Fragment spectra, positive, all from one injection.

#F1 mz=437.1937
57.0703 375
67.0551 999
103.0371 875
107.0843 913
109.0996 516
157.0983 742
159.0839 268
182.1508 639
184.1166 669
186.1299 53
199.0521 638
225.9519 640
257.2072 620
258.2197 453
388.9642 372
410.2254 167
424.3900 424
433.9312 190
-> Best ion formula, uncertain: C24H30NaO6+. A better scan would help confirm this. tR 8.7 min.

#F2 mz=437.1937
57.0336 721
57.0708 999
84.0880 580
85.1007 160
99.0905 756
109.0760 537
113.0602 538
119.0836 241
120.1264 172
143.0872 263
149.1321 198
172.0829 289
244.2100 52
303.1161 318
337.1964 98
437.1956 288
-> Best ion formula, uncertain: C24H30NaO6+. A better scan would help confirm this. tR 8.7 min.

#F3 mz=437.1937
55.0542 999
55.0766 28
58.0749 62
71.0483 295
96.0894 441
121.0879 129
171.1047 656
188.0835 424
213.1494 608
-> Best ion formula, uncertain: C24H30NaO6+. A better scan would help confirm this. Estimated probability 0.83. tR 8.8 min.
Candidates for C24H30O6 [M+Na]+, with the chance of each: 0.13 CC1CCC2C1C(OC(=O)C=Cc1ccccc1)C1(C)CC(OC(=O)CO)C2(C)O1 | 0.87 not listed
Peaks: 213.1494 = C12H21O3+ | 188.0835 = C12H12O2+• | 71.0483 = C4H7O+ | 55.0542 = C4H7+

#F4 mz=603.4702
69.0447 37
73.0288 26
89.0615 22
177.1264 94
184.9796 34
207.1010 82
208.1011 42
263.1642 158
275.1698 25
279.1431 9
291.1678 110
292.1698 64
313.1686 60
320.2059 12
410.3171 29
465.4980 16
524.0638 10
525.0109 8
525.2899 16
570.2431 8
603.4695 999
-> Small ions: 73.0288 C3H5O2+, 69.0447 C3H5N2+. No confident formula. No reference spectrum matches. tR 8.8 min.

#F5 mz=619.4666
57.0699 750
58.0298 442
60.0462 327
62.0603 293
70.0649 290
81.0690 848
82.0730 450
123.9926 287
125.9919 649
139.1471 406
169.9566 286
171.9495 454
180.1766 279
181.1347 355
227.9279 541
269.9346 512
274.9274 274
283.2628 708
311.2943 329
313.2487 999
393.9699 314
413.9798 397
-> Small ions: 81.0690 C6H9+, 70.0649 C4H8N+, 62.0603 C2H8NO+, 57.0699 C4H9+. No confident formula. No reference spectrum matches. tR 8.8 min.

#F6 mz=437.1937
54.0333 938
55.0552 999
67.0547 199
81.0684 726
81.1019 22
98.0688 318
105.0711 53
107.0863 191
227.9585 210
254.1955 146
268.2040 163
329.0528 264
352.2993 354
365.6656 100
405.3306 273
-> Best ion formula, uncertain: C24H30NaO6+. A better scan would help confirm this. tR 8.8 min.

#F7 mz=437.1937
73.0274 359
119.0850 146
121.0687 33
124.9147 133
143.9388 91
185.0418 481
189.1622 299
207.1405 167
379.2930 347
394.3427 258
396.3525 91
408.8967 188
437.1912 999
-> Best ion formula, uncertain: C24H30NaO6+. A better scan would help confirm this. Estimated probability 0.70. tR 8.9 min.
Candidates for C24H30O6 [M+Na]+, with the chance of each: 0.19 Eplerenone, COC(=O)C1CC2=CC(=O)CCC2(C)C23OC2CC2(C)C(CCC24CCC(=O)O4)C13 | 0.81 not listed
Peaks: 437.1912 = C24H30NaO6+ (precursor) | 185.0418 = C6H10NaO5+ | 119.0850 = C9H11+ | 73.0274 = C3H5O2+

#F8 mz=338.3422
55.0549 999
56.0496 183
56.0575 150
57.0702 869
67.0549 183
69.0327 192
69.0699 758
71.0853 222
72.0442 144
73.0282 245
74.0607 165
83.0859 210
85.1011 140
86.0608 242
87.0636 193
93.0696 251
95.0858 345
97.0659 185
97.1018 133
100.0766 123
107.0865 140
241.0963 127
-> Best ion formula, uncertain: C22H44NO+. Estimated probability 0.89. tR 9.0 min.
Candidates for C22H43NO [M+H]+, with the chance of each: 0.19 4-[(Z)-octadec-9-enyl]morpholine, CCCCCCCCC=CCCCCCCCCN1CCOCC1 | 0.81 not listed
Peaks: 100.0766 = C5H10NO+ | 97.1018 = C7H13+ | 95.0858 = C7H11+ | 93.0696 = C7H9+ | 86.0608 = C4H8NO+ | 85.1011 = C6H13+ | 83.0859 = C6H11+ | 74.0607 = C3H8NO+ | 72.0442 = C3H6NO+ | 71.0853 = C5H11+ | 69.0699 = C5H9+ | 69.0327 = C4H5O+ | 67.0549 = C5H7+ | 57.0702 = C4H9+ | 56.0496 = C3H6N+ | 55.0549 = C4H7+

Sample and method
Mass spectrometer: 6545 Q-TOF LC/MS
Method: Agilent 6545 Q-TOF LC/MS
Run type: blank
Title: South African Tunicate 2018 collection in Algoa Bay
